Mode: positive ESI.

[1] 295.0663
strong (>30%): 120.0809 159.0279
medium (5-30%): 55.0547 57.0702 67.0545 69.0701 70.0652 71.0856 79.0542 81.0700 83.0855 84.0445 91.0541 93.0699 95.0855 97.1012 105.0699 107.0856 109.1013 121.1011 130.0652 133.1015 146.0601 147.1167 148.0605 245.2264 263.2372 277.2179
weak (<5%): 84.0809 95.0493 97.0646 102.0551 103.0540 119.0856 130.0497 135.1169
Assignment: Small ions: 148.0605 C5H10NO4+, 93.0699 C7H9+, 91.0541 C7H7+, 84.0445 C4H6NO+, 83.0855 C6H11+, 81.0700 C6H9+, 79.0542 C6H7+, 71.0856 C5H11+, 70.0652 C4H8N+, 69.0701 C5H9+, 67.0545 C5H7+, 57.0702 C4H9+, 55.0547 C4H7+. RT = 0.9 min

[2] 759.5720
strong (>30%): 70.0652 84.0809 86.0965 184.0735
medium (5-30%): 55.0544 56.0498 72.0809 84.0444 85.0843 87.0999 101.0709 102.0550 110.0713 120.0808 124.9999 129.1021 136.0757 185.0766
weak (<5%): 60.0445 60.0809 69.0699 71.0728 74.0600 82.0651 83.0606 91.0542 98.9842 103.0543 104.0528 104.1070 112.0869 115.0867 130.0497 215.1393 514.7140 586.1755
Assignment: Small ions: 136.0757 C8H10NO+, 129.1021 C6H13N2O+, 120.0808 C8H10N+, 110.0713 C5H8N3+, 102.0550 C4H8NO2+, 101.0709 C4H9N2O+, 86.0965 C5H12N+, 84.0809 C5H10N+, 84.0444 C4H6NO+, 72.0809 C4H10N+, 70.0652 C4H8N+, 56.0498 C3H6N+, 55.0544 C4H7+. Often a marker: 110.0713 (histidine immonium), 84.0809 (lysine or pipecolate immonium), 84.0444 (glutamate or glutamine fragment); isomers are possible. RT = 6.0 min

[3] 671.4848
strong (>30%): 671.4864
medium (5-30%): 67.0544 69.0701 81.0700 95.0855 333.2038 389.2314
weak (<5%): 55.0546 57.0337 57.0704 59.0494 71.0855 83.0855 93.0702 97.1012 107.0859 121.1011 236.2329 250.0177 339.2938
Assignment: Best ion formula, uncertain: C39H68NaO7+. RT = 3.7 min.
Peaks: 671.4864 C39H68NaO7+ precursor; 333.2038 C18H30NaO4+; 121.1011 C9H13+; 107.0859 C8H11+; 97.1012 C7H13+; 95.0855 C7H11+; 93.0702 C7H9+; 83.0855 C6H11+; 81.0700 C6H9+; 71.0855 C5H11+; 69.0701 C5H9+; 67.0544 C5H7+; 59.0494 C3H7O+; 57.0704 C4H9+; 57.0337 C3H5O+; 55.0546 C4H7+

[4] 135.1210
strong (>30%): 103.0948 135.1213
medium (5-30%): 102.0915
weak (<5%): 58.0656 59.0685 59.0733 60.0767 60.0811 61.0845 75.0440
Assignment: Neutral losses: CH4O to 103.0948. RT = 0.3 min

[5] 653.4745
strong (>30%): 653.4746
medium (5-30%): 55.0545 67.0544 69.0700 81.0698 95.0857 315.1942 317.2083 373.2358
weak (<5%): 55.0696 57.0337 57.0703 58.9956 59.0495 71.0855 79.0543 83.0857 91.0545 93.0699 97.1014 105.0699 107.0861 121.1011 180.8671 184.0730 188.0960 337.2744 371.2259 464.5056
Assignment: Best ion formula, uncertain: C39H66NaO6+. RT = 3.7 min.
Peaks: 653.4746 C39H66NaO6+ precursor; 373.2358 C21H34NaO4+; 337.2744 C21H37O3+; 317.2083 C18H30NaO3+; 315.1942 C18H28NaO3+; 121.1011 C9H13+; 107.0861 C8H11+; 105.0699 C8H9+; 97.1014 C7H13+; 95.0857 C7H11+; 93.0699 C7H9+; 91.0545 C7H7+; 83.0857 C6H11+; 81.0698 C6H9+; 79.0543 C6H7+; 71.0855 C5H11+; 69.0700 C5H9+; 67.0544 C5H7+; 59.0495 C3H7O+; 57.0703 C4H9+; 57.0337 C3H5O+; 55.0545 C4H7+

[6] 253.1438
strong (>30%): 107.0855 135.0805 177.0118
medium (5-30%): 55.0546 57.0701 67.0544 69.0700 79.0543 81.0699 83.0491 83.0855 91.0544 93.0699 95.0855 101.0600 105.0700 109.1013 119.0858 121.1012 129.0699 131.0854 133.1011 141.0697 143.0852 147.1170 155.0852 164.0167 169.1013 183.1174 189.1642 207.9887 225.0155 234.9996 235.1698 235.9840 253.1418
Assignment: Best ion formula, uncertain: C14H21O4+. Confidence 0.54. RT = 2.6 min.
Peaks: 253.1418 C14H21O4+ precursor; 169.1013 C13H13+ (CH8O4 lost); 155.0852 C12H11+ (C2H10O4 lost); 147.1170 C11H15+; 143.0852 C11H11+; 141.0697 C11H9+; 135.0805 C9H11O+; 133.1011 C10H13+; 131.0854 C10H11+; 129.0699 C10H9+; 121.1012 C9H13+; 119.0858 C9H11+; 109.1013 C8H13+; 107.0855 C8H11+; 105.0700 C8H9+; 101.0600 C5H9O2+; 95.0855 C7H11+; 93.0699 C7H9+; 91.0544 C7H7+; 83.0855 C6H11+; 83.0491 C5H7O+; 81.0699 C6H9+; 79.0543 C6H7+; 69.0700 C5H9+; 67.0544 C5H7+; 57.0701 C4H9+; 55.0546 C4H7+

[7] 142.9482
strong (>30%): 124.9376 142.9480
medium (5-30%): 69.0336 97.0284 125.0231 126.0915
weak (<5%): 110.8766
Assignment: Neutral losses: H2O to 124.9376. RT = 0.3 min

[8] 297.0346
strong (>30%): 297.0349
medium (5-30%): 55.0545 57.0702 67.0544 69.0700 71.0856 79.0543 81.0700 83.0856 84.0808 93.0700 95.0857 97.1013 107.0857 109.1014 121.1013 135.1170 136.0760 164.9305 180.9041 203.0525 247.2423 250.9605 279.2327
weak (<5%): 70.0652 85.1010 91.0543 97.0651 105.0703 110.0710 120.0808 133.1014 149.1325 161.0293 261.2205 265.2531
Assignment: Small ions: 95.0857 C7H11+, 93.0700 C7H9+, 91.0543 C7H7+, 85.1010 C6H13+, 84.0808 C5H10N+, 83.0856 C6H11+, 81.0700 C6H9+, 79.0543 C6H7+, 71.0856 C5H11+, 70.0652 C4H8N+, 69.0700 C5H9+, 67.0544 C5H7+, 57.0702 C4H9+, 55.0545 C4H7+. Often a marker: 91.0543 (benzyl or tropylium), 84.0808 (lysine or pipecolate immonium), 70.0652 (proline immonium); isomers are possible. RT = 0.5 min

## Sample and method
Organism: Mus musculus
MS platform: Q Exactive
Health: healthy
Setting: 2.5 cm from anus
Material: large intestine tissue
Treatment: uninfected control
Method: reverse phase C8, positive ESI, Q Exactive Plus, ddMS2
Time: 12 days post infection
Dataset: Mice GIMap Large-Intestine Positive
Accession: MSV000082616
